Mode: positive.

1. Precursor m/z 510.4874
196.208 (rel. 10.2) <C13H26N+>
208.207 (rel. 100.0) <C14H26N+>
209.211 (rel. 13.0)
224.240 (rel. 4.8) <C15H30N+>
226.218 (rel. 14.9) <C14H28NO+>
236.240 (rel. 59.3) <C16H30N+>
237.241 (rel. 11.4)
252.271 (rel. 3.8)
254.249 (rel. 7.2) <C16H32NO+>
264.270 (rel. 28.6) <C18H34N+>
265.273 (rel. 4.7)
282.282 (rel. 5.3) <C18H36NO+>
Annotation: Likely the lipid Cer 32:1;O2 (C32H63NO3, [M+H]+). Estimated probability 0.71. tR 956 s.

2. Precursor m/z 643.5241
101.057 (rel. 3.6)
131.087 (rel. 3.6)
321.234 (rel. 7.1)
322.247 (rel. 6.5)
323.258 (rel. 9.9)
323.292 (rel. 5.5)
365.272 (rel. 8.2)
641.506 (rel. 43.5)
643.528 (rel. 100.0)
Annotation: Tentative composition C39H72NaO5+. A better scan would help confirm this. tR 968 s.

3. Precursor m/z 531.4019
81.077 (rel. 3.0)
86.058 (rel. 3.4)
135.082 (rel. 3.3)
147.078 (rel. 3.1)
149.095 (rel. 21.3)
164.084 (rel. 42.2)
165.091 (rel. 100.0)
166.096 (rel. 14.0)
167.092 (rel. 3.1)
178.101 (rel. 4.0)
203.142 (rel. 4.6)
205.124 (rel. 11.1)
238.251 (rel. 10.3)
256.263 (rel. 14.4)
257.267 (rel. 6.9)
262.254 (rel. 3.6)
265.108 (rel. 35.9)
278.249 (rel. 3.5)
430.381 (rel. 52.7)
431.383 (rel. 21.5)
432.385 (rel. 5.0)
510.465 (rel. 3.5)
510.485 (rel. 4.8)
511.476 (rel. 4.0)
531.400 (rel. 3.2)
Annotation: Tentative composition C33H55O5+. A better scan would help confirm this. tR 942 s.

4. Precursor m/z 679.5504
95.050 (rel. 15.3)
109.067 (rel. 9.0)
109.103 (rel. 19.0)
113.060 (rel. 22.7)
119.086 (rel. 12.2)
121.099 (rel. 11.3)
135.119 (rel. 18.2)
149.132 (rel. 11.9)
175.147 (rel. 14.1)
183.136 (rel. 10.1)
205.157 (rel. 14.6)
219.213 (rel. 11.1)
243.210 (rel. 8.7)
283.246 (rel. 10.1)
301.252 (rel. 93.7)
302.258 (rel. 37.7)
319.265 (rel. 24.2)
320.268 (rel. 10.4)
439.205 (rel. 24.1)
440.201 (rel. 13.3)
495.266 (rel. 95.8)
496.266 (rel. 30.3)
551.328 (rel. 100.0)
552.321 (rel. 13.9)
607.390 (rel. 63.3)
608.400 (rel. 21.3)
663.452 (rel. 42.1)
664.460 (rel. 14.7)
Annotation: Low-mass fragments fit 119.086 C9H11+. Formula: undetermined. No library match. tR 938 s.

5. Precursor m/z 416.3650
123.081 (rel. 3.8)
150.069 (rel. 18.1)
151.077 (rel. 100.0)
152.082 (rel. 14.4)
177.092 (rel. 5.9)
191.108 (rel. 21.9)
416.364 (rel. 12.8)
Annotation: Formula candidates: C24H51NO2P+ (score 0.41, explains 83%). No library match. tR 964 s.

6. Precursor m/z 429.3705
109.102 (rel. 5.9) <C8H13+>
135.082 (rel. 8.6) <C9H11O+>
137.057 (rel. 5.3)
137.099 (rel. 5.8)
149.099 (rel. 13.3)
149.136 (rel. 5.0)
151.080 (rel. 4.7)
159.120 (rel. 9.3)
161.099 (rel. 4.5)
162.071 (rel. 6.1)
163.113 (rel. 8.4) <C11H15O+>
165.092 (rel. 100.0) <C10H13O2+>
166.095 (rel. 12.4)
175.115 (rel. 10.0)
177.096 (rel. 22.5)
178.095 (rel. 8.3)
179.072 (rel. 5.2)
179.104 (rel. 4.8)
187.111 (rel. 6.3)
189.090 (rel. 6.5)
191.108 (rel. 27.4) <C12H15O2+>
201.129 (rel. 11.9) <C14H17O+>
205.124 (rel. 21.2) <C13H17O2+>
206.128 (rel. 8.1)
215.143 (rel. 4.7) <C15H19O+>
219.140 (rel. 8.1) <C14H19O2+>
233.153 (rel. 8.0)
429.373 (rel. 9.0) <C29H49O2+ (precursor)>
Annotation: Tentative composition C29H49O2+. Estimated probability 0.52. tR 948 s.

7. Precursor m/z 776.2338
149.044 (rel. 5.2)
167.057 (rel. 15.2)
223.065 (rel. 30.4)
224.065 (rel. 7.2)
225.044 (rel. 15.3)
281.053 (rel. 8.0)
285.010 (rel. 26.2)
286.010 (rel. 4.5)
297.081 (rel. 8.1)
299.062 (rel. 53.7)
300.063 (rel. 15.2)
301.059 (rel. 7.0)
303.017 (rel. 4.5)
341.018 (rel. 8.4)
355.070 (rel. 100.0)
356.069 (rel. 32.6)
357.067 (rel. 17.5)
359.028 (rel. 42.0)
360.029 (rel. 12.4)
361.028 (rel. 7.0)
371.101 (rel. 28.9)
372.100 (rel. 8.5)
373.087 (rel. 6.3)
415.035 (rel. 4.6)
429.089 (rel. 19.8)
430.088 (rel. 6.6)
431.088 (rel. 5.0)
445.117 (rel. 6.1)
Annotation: Likely siloxane background ion. Estimated probability 0.95. tR 925 s.

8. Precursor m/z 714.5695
107.085 (rel. 5.4)
121.101 (rel. 6.6) <C9H13+>
149.137 (rel. 8.0)
158.083 (rel. 8.8)
163.150 (rel. 8.7) <C12H19+>
173.133 (rel. 5.3) <C13H17+>
200.154 (rel. 5.8)
201.161 (rel. 10.6)
211.147 (rel. 7.0)
215.179 (rel. 17.4)
216.187 (rel. 7.9)
227.180 (rel. 8.4) <C17H23+>
229.162 (rel. 11.8)
229.197 (rel. 10.8) <C17H25+>
243.213 (rel. 7.8) <C18H27+>
252.156 (rel. 8.1)
292.188 (rel. 8.3)
306.205 (rel. 6.3)
318.209 (rel. 12.4) <C19H28NO3+>
321.260 (rel. 21.7) <C24H33+>
322.256 (rel. 8.4) <C23H32N+>
339.264 (rel. 25.0)
340.274 (rel. 16.2)
414.301 (rel. 100.0) <C26H40NO3+>
415.301 (rel. 31.2)
416.312 (rel. 11.0)
489.303 (rel. 5.9)
599.516 (rel. 6.3)
Annotation: Tentative composition C44H76NO6+. A better scan would help confirm this. Estimated probability 0.77. tR 944 s.

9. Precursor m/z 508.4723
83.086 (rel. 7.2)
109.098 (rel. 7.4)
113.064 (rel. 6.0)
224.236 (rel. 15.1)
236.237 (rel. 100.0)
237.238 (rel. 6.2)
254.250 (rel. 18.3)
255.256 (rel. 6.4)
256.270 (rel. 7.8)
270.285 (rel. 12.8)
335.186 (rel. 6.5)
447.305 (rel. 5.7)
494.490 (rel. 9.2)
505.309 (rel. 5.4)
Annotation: Ion formula C32H62NO3+; adduct and structure open. A better scan would help confirm this. tR 962 s.

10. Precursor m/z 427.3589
136.089 (rel. 3.7)
137.097 (rel. 14.2) <C9H13O+>
145.105 (rel. 4.0)
149.096 (rel. 12.0)
161.130 (rel. 3.5)
163.075 (rel. 6.0) <C10H11O2+>
163.118 (rel. 6.4)
163.148 (rel. 5.5) <C12H19+>
164.086 (rel. 4.0)
165.093 (rel. 100.0) <C10H13O2+>
166.095 (rel. 11.4)
172.090 (rel. 3.8)
172.124 (rel. 3.0)
173.099 (rel. 4.6)
173.130 (rel. 4.3)
177.095 (rel. 16.2)
189.094 (rel. 4.2)
191.106 (rel. 8.1)
203.109 (rel. 3.8)
205.124 (rel. 13.0) <C13H17O2+>
215.144 (rel. 7.3) <C15H19O+>
219.137 (rel. 3.3)
233.152 (rel. 6.4)
Annotation: C29H47O2+; most likely C29H46O2 as [M+H]+. No structure assigned. A better scan would help confirm this. Estimated probability 0.71. tR 949 s.

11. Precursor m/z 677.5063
95.084 (rel. 2.5)
128.031 (rel. 2.3)
205.137 (rel. 1.6)
205.165 (rel. 2.1)
237.191 (rel. 1.5)
265.107 (rel. 1.6) <C12H18NaO5+>
301.262 (rel. 1.9) <C18H34N2Na+>
317.215 (rel. 1.9)
348.220 (rel. 1.4) <C20H30NO4+>
348.255 (rel. 1.6)
401.260 (rel. 2.4)
402.270 (rel. 1.3)
435.284 (rel. 22.6) <C22H40N2NaO5+>
436.283 (rel. 4.6)
511.271 (rel. 1.4)
544.460 (rel. 1.7) <C31H62NO6+>
590.472 (rel. 13.7) <C35H62N2O5+•>
591.478 (rel. 5.4)
605.376 (rel. 2.0)
615.512 (rel. 1.5) <C36H68N2NaO4+>
659.492 (rel. 3.6)
660.483 (rel. 2.3) <C37H67NNaO7+>
660.531 (rel. 1.4)
675.513 (rel. 1.3)
677.508 (rel. 100.0) <C37H70N2NaO7+ (precursor)>
Annotation: C37H70N2NaO7+; most likely C37H70N2O7 as [M+Na]+. No structure assigned. Likely class: Carboxylic acids and derivatives. A better scan would help confirm this. Estimated probability 0.87. tR 957 s.
Candidates for C37H70N2O7 [M+Na]+, with the chance of each: CC(C)CCCCCCCCCCCC(=O)OC(CCCCCCCCCCCC(C)C)CC(=O)NCC(=O)NC(CO)C(=O)O 39%; NAGlySer 15:0/17:0, CCCCCCCCCCCCCCC(=O)OC(CCCCCCCC)CCCCCCCC(=O)NCC(=O)NC(CO)C(=O)O 6%; CCCC(C)CCCCCCCCCC(CC(=O)NCC(=O)NC(CO)C(=O)O)OC(=O)CCCCCCCCCCCC(C)C 4%; other 51%

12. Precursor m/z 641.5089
106.050 (rel. 12.5) <C3H8NO3+>
145.062 (rel. 52.8) <C5H9N2O3+>
163.073 (rel. 11.0)
237.222 (rel. 100.0) <C16H29O+>
238.224 (rel. 9.1)
266.248 (rel. 43.4) <C17H32NO+>
267.253 (rel. 13.9)
284.262 (rel. 3.5)
294.243 (rel. 32.1) <C18H32NO2+>
295.246 (rel. 10.0)
312.256 (rel. 18.3) <C18H34NO3+>
369.269 (rel. 3.2)
381.274 (rel. 17.2)
382.277 (rel. 4.9)
399.284 (rel. 15.5)
400.289 (rel. 4.1)
623.501 (rel. 3.1)
Annotation: C36H69N2O7+; most likely C36H68N2O7 as [M+H]+. No structure assigned. Estimated probability 0.99. tR 937 s.
Candidates for C36H68N2O7 [M+H]+, with the chance of each: Topostin D (D640), CCCCCCCCCCCCCC(CC(=O)NCC(=O)NC(CO)C(=O)O)OC(=O)CCCCCCCCCCCC(C)C 21%; CC(C)CCCCCCCCCCCC(=O)OC(CCCCCCCCCCC(C)C)CC(=O)NCC(=O)NC(CO)C(=O)O 20%; NAGlySer 15:0/16:0, CCCCCCCCCCCCCCC(=O)OC(CCCCCCCC)CCCCCCC(=O)NCC(=O)NC(CO)C(=O)O 13%; other 46%

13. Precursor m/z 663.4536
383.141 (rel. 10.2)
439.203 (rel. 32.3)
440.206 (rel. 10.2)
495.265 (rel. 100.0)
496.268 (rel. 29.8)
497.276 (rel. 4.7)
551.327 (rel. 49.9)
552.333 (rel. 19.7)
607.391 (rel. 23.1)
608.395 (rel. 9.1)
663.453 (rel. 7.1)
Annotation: Tentative composition C42H64O4P+. This ion alone may not settle the call. tR 936 s.

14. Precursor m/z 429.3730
109.102 (rel. 3.5)
121.102 (rel. 4.5) <C9H13+>
135.084 (rel. 4.2)
137.098 (rel. 10.4)
139.075 (rel. 3.1)
149.095 (rel. 20.0)
151.072 (rel. 4.7)
163.113 (rel. 16.6) <C11H15O+>
165.092 (rel. 100.0) <C10H13O2+>
166.095 (rel. 8.5)
175.112 (rel. 5.0) <C12H15O+>
177.067 (rel. 3.4)
177.091 (rel. 24.6)
179.105 (rel. 3.6)
187.111 (rel. 7.0)
191.106 (rel. 22.5)
201.128 (rel. 6.5) <C14H17O+>
203.110 (rel. 4.9)
205.124 (rel. 20.5) <C13H17O2+>
219.137 (rel. 15.0)
233.156 (rel. 3.3)
247.171 (rel. 6.6) <C16H23O2+>
275.199 (rel. 3.7)
427.305 (rel. 5.6)
429.376 (rel. 8.2) <C29H49O2+ (precursor)>
Annotation: C29H49O2+; most likely C29H48O2 as [M+H]+. No structure assigned. A better scan would help confirm this. Estimated probability 0.83. tR 927 s.
Candidates for C29H48O2 [M+H]+, with the chance of each: Cc1c(C)c2c(c(C)c1O)CCC(C)(C=CCC(C)CCCC(C)CCCC(C)C)O2 20%; Cc1c(C)c2c(c(C)c1O)CCC(C)(CCCC(C)CCCC(C)CCC1CC1C)O2 3%; C=C(C)C(CCC(C)CCCC(C)C)CCC1(C)CCc2c(C)c(O)c(C)c(C)c2O1 3%; other 74%

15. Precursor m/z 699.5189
302.258 (rel. 3.4)
321.241 (rel. 35.5) <C18H34NaO3+>
322.249 (rel. 8.6)
323.239 (rel. 3.9)
401.267 (rel. 97.6) <C23H38NaO4+>
402.272 (rel. 23.9)
403.277 (rel. 3.2)
573.483 (rel. 4.1)
597.484 (rel. 7.6)
697.496 (rel. 4.7)
699.516 (rel. 100.0) <C41H72NaO7+ (precursor)>
Annotation: Tentative composition C41H72NaO7+. A better scan would help confirm this. Estimated probability 0.68. tR 944 s.

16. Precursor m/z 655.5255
97.103 (rel. 8.0) <C7H13+>
106.050 (rel. 11.4) <C3H8NO3+>
111.082 (rel. 8.0) <C7H11O+>
116.036 (rel. 11.4) <C4H6NO3+>
123.116 (rel. 7.7)
135.118 (rel. 11.0) <C10H15+>
137.133 (rel. 8.4) <C10H17+>
145.063 (rel. 92.5)
151.150 (rel. 10.6) <C11H19+>
163.073 (rel. 13.1) <C5H11N2O4+>
233.227 (rel. 40.5) <C17H29+>
234.231 (rel. 8.9)
251.238 (rel. 46.3) <C17H31O+>
252.246 (rel. 10.7)
254.246 (rel. 9.2)
280.264 (rel. 100.0) <C18H34NO+>
281.268 (rel. 13.0)
298.276 (rel. 7.9) <C18H36NO2+>
308.259 (rel. 93.8) <C19H34NO2+>
309.254 (rel. 16.0) <C18H33N2O2+>
326.267 (rel. 33.6)
327.271 (rel. 9.1)
330.265 (rel. 10.5) <C18H36NO4+>
395.289 (rel. 19.2)
396.298 (rel. 13.3) <C19H42NO7+>
413.305 (rel. 25.0) <C22H41N2O5+>
637.516 (rel. 13.0) <C37H69N2O6+>
655.521 (rel. 24.0)
Annotation: Tentatively CC(C)CCCCCCCCCCCC(=O)OC(CCCCCCCCCCCC(C)C)CC(=O)NCC(=O)NC(CO)C(=O)O or a related isomer (C37H70N2O7, [M+H]+). Estimated probability 0.52. tR 957 s.
Candidates for C37H70N2O7 [M+H]+, with the chance of each: CC(C)CCCCCCCCCCCC(=O)OC(CCCCCCCCCCCC(C)C)CC(=O)NCC(=O)NC(CO)C(=O)O 37%; NAGlySer 15:0/17:0, CCCCCCCCCCCCCCC(=O)OC(CCCCCCCC)CCCCCCCC(=O)NCC(=O)NC(CO)C(=O)O 5%; other 58%

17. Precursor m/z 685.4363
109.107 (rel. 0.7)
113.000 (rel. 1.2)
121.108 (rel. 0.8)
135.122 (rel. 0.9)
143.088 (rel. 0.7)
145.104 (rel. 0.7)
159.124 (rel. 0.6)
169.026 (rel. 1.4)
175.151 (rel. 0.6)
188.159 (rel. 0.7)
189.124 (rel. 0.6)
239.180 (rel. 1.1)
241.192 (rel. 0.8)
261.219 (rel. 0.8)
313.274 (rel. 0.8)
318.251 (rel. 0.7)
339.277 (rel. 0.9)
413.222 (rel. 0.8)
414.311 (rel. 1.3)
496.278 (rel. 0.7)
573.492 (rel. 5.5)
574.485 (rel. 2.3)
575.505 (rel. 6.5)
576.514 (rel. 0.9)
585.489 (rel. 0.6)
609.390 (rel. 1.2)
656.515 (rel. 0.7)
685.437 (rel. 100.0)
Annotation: Ion formula C42H63NaO4P+; adduct and structure open. This ion alone may not settle the call. tR 936 s.

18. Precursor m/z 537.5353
281.296 (rel. 13.5) <C18H37N2+>
282.280 (rel. 100.0) <C18H36NO+>
283.284 (rel. 17.7)
299.307 (rel. 12.7) <C18H39N2O+>
Annotation: Tentatively N-[2-(hexadecanoylamino)ethyl]hexadecanamide, CCCCCCCCCCCCCCCC(=O)NCCNC(=O)CCCCCCCCCCCCCCC or a related isomer (C34H68N2O2, [M+H]+). Estimated probability 0.51. tR 915 s.
Candidates for C34H68N2O2 [M+H]+, with the chance of each: N-[2-(hexadecanoylamino)ethyl]hexadecanamide, CCCCCCCCCCCCCCCC(=O)NCCNC(=O)CCCCCCCCCCCCCCC 50%; other 50%

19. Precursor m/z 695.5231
98.981 (rel. 2.2)
119.086 (rel. 2.1) <C9H11+>
149.088 (rel. 3.3)
165.091 (rel. 2.4) <C10H13O2+>
205.117 (rel. 2.0)
220.108 (rel. 2.2)
264.245 (rel. 2.7)
264.278 (rel. 2.4)
319.223 (rel. 4.1)
321.241 (rel. 42.9) <C18H34NaO3+>
322.235 (rel. 3.7)
323.239 (rel. 2.9) <C23H31O+>
359.223 (rel. 1.9)
401.265 (rel. 3.8)
413.264 (rel. 2.4)
693.619 (rel. 1.9)
695.523 (rel. 100.0) <C42H72NaO6+ (precursor)>
Annotation: Tentatively CCCCCCCCC=CCCCCCCCC(=O)OC1CCC2(C)C(C1)CC(O)C1C2CC(O)C2(C)C(C(C)CCC(=O)O)CCC12 or a related isomer (C42H72O6, [M+Na]+). This ion alone may not settle the call. Estimated probability 0.54. tR 915 s.

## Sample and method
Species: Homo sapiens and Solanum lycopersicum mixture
Instrument: maXis
Sample: serum percent: 0; material: mixture of human serum (NIST SRM 1950), human fecal extracts and tomato seedling extract; extract: 70/30 methanol/water, SPE Oasis HLB
Title: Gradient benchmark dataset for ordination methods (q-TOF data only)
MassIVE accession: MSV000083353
